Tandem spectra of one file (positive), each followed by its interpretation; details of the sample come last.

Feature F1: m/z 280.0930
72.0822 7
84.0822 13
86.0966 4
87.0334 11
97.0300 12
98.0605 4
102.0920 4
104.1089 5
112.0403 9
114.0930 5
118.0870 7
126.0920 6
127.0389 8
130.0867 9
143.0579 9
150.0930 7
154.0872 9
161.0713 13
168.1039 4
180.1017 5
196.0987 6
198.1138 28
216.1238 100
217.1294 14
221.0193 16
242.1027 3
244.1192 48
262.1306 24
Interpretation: Mass differences fit C3H9N to 221.0193. Ion formula C8H20NNaO6P+; adduct and structure open. This scan alone may not settle the call. Some main peaks are unassigned, so the spectrum may be mixed. Eluted at 15 s.

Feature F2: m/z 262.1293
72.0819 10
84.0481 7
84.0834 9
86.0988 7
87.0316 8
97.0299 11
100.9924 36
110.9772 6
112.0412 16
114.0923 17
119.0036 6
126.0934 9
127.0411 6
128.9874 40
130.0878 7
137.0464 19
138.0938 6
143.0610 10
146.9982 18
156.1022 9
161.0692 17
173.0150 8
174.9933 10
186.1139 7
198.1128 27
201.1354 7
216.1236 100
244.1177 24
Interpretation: Mass differences fit H2O to 244.1177, CH2O2 to 216.1236, CH2O2 + H2O to 198.1128. Ion C11H20NO6+, likely [M+H]+ of C11H19NO6; structure open. Class: Carboxylic acids and derivatives. (p = 0.79). Eluted at 19 s.

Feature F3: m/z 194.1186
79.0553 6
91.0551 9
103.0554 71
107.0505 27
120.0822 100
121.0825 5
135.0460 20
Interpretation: Mass differences fit C3H9N to 135.0460, C3H9NO2 to 103.0554. Tentatively Ethyl L-phenylalanate, CCOC(=O)C(N)Cc1ccccc1 (C11H15NO2, [M+H]+). (p = 0.63). Eluted at 169 s.
Possible structures for C11H15NO2 [M+H]+ (probability): Ethyl L-phenylalanate, CCOC(=O)C(N)Cc1ccccc1 (63%); none of these (37%)

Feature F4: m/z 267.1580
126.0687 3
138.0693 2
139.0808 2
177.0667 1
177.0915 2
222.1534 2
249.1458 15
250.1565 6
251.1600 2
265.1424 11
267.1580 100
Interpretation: Mass differences fit H2O to 249.1458. [M+Na]+ of C13H24O4; a weak lead is Brassylic acid, O=C(O)CCCCCCCCCCCC(=O)O or something close to it. This scan alone may not settle the call. (p = 0.50). Eluted at 203 s.
Possible structures for C13H24O4 [M+Na]+ (probability): Brassylic acid, O=C(O)CCCCCCCCCCCC(=O)O (36%); 7-Megastigmene-3,5,6,9-tetraol, CC(O)C=CC1(O)C(C)(C)CC(O)CC1(C)O (3%); none of these (61%)

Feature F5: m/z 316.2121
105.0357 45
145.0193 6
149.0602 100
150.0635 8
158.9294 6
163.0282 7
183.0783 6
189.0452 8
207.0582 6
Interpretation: Ion formula C16H30NO5+; adduct and structure open. This scan alone may not settle the call. (p = 0.93). Eluted at 204 s.

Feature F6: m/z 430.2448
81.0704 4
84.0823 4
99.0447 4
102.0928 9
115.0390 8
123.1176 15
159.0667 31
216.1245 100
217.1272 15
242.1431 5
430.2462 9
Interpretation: Likely COC(=O)CCC(=O)OCCN1C(C)(C)CC(OC(=O)CCC(=O)OC)CC1(C)C (C21H35NO8, [M+H]+). (p = 0.78). Eluted at 207 s.
Possible structures for C21H35NO8 [M+H]+ (probability): COC(=O)CCC(=O)OCCN1C(C)(C)CC(OC(=O)CCC(=O)OC)CC1(C)C (78%); none of these (22%)

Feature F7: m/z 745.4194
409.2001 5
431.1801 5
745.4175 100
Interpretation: Tentatively HO-PEG16-OH, OCCOCCOCCOCCOCCOCCOCCOCCOCCOCCOCCOCCOCCOCCOCCOCCO (C32H66O17, [M+Na]+). This ion alone may not settle the call. (p = 0.65). Eluted at 218 s.

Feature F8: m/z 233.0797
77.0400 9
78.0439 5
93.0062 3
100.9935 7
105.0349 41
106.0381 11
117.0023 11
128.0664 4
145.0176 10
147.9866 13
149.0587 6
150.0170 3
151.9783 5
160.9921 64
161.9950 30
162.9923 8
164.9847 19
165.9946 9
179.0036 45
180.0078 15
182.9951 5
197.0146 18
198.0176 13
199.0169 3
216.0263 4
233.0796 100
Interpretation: Fragment formulas: 105.0349 C7H5O+, 77.0400 C6H5+. Ion formula C11H14NaO4+; adduct and structure open. Some main peaks are unassigned, so the spectrum may be mixed. Eluted at 224 s.

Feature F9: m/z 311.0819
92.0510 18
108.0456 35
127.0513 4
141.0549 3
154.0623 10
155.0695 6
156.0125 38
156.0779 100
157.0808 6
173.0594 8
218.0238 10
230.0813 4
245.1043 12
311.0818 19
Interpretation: Likely Sulfadimethoxine, COc1cc(NS(=O)(=O)c2ccc(N)cc2)nc(OC)n1 (C12H14N4O4S, [M+H]+). (p = 0.79). Eluted at 234 s.
Possible structures for C12H14N4O4S [M+H]+ (probability): Sulfadimethoxine, COc1cc(NS(=O)(=O)c2ccc(N)cc2)nc(OC)n1 (79%); sulphamoprine, COc1cc(OC)nc(NS(=O)(=O)c2ccc(N)cc2)n1 (9%); Sulfadoxine, COc1ncnc(NS(=O)(=O)c2ccc(N)cc2)c1OC (5%); none of these (7%)

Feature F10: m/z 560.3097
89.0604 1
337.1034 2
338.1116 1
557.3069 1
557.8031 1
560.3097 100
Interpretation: Tentative composition C27H46NO11+. This scan alone may not settle the call. (p = 0.79). Eluted at 240 s.

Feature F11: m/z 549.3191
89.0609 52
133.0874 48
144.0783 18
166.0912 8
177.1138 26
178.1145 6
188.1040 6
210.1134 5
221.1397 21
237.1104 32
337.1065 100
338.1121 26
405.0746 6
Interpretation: Tentative composition C23H49O14+. This scan alone may not settle the call. (p = 0.67). Eluted at 241 s.
Possible structures for C23H48O14 [M+H]+ (probability): OCCOCCOCCOCCOCCOC(CO)(CO)OCCOCCOCCOCCOCCO (11%); none of these (89%)

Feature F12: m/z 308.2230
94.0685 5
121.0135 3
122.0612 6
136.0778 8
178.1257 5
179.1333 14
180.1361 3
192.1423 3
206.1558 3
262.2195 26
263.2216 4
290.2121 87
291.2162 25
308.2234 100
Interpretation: Mass differences fit H2O to 290.2121, CH2O2 to 262.2195. Ion C18H30NO3+, likely [M+H]+ of C18H29NO3; structure open. This scan alone may not settle the call. (p = 0.91). Eluted at 253 s.

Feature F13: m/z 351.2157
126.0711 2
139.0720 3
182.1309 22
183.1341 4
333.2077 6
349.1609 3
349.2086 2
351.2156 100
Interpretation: Mass differences fit H2O to 333.2077. Ion C18H32NaO5+, likely [M+Na]+ of C18H32O5; structure open. This scan alone may not settle the call. (p = 0.78). Eluted at 258 s.

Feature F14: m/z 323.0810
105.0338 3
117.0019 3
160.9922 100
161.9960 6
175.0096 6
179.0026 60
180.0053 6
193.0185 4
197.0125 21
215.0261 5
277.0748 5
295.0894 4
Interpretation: Reads as metal adduct ion. (p = 0.71). Eluted at 274 s.

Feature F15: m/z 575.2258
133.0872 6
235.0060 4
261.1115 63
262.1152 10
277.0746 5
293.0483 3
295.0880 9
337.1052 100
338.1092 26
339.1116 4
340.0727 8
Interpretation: Tentative composition C31H36NaO9+. (p = 0.60). Eluted at 279 s.

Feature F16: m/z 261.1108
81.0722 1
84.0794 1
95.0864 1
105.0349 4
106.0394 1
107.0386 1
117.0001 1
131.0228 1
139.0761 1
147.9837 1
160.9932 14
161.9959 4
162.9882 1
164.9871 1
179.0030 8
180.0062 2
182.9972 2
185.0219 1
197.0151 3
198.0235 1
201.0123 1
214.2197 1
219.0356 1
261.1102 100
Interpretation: Ion formula C13H18NaO4+; adduct and structure open. This ion alone may not settle the call. Eluted at 279 s.

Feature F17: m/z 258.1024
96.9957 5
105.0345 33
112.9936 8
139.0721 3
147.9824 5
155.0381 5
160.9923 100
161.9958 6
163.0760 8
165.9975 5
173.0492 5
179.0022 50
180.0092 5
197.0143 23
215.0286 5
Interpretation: Reads as metal adduct ion. (p = 0.55). Eluted at 280 s.

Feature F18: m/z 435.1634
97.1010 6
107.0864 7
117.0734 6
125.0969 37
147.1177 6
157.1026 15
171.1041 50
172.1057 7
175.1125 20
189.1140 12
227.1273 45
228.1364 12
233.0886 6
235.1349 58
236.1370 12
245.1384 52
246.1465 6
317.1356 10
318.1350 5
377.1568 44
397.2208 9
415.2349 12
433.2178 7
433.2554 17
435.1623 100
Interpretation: Tentative composition C20H28NaO9+. This scan alone may not settle the call. (p = 0.76). Eluted at 290 s.

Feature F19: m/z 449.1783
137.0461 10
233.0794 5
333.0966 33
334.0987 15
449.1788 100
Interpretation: Tentative composition C21H30NaO9+. This scan alone may not settle the call. (p = 0.72). Eluted at 306 s.

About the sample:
Organism or sample type: Homo sapiens
Mass spectrometer: maXis
Clinical group: pregnant
Material: vaginal swab
Method: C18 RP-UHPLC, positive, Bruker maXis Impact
Treatment: before probiotic supplement
Study: Seed - Probiotic Supplement During Pregnancy
